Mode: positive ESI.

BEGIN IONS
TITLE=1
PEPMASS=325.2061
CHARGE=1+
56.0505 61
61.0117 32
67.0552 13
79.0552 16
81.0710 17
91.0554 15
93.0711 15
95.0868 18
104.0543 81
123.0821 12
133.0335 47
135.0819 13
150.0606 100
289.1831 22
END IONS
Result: Precursor loses 2 H2O to 289.1831. By mass alone: 93.0711 C7H9+, 91.0554 C7H7+, 81.0710 C6H9+, 79.0552 C6H7+, 67.0552 C5H7+, 56.0505 C3H6N+. Possible markers: 91.0554 (benzyl or tropylium). Observed at 276 s.

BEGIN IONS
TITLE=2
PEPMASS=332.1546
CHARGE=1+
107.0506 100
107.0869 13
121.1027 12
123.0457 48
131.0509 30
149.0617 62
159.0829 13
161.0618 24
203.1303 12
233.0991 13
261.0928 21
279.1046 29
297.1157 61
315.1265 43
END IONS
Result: Precursor loses NH3 to 315.1265, H2O + NH3 to 297.1157. Observed at 298 s.

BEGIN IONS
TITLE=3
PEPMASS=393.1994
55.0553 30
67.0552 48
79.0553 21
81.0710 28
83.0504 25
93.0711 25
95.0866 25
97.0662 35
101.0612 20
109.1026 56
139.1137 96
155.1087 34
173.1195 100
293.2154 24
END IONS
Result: By mass alone: 95.0866 C7H11+, 93.0711 C7H9+, 83.0504 C5H7O+, 81.0710 C6H9+, 79.0553 C6H7+, 67.0552 C5H7+, 55.0553 C4H7+. Observed at 324 s.

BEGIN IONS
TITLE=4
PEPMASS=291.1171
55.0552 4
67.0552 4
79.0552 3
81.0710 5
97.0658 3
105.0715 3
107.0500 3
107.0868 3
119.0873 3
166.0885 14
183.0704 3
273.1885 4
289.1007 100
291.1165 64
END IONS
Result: Ion formula probably C11H19N2O7+. The call may need more than this one scan. Observed at 332 s.

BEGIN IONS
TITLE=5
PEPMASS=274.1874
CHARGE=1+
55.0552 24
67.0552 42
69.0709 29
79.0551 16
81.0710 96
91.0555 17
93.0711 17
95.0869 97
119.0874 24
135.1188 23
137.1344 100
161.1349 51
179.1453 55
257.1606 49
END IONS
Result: Precursor loses NH3 to 257.1606. By mass alone: 69.0709 C5H9+, 67.0552 C5H7+, 55.0552 C4H7+. Observed at 335 s.

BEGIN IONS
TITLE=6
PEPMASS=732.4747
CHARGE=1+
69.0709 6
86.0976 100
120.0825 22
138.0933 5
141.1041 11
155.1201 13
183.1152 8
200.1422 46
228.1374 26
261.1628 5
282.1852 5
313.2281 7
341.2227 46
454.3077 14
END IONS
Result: By mass alone: 86.0976 C5H12N+, 69.0709 C5H9+. Possible markers: 86.0976 (leucine or isoleucine immonium). Observed at 320 s.

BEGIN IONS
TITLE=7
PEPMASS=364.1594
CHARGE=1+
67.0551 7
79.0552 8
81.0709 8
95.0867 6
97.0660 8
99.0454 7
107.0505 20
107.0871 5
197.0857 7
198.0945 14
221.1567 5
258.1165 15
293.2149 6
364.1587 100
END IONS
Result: By mass alone: 97.0660 C6H9O+, 95.0867 C7H11+, 81.0709 C6H9+, 79.0552 C6H7+, 67.0551 C5H7+. Observed at 322 s.

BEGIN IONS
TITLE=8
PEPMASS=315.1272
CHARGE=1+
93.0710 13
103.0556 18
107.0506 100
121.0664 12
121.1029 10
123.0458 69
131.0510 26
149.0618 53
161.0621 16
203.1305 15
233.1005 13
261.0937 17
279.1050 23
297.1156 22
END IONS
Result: Precursor loses H2O to 297.1156, 2 H2O to 279.1050, 3 H2O to 261.0937. By mass alone: 93.0710 C7H9+. Observed at 299 s.

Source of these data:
Source: Mus musculus
Acquired on: Q Exactive
Study: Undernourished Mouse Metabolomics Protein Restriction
